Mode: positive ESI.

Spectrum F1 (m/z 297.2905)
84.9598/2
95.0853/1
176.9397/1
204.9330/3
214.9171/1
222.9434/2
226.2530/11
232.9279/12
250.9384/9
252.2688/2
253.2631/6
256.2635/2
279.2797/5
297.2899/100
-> Precursor loses H2O to 279.2797, CH3NO to 252.2688. Fragments with one fitting formula: 95.0853 C7H11+. No formula scored well. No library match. Retention 292 s.

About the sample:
Source: Tunicata
MS platform: Q Exactive
Study design: Didemnid tunicates were collected around Algoa Bay, extracted for untargeted LC-MS/MS. The data were used for feature-based molecular networking and GNPS ion identity networking to explore natural products across tunicate species and sites.
Preparation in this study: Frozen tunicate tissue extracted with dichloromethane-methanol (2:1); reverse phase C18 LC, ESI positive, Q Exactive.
Strain: Polysyncraton millepore
Material: tunicate tissue
Method: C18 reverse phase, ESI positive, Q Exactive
Extract: dichloromethane-methanol (2:1)
Data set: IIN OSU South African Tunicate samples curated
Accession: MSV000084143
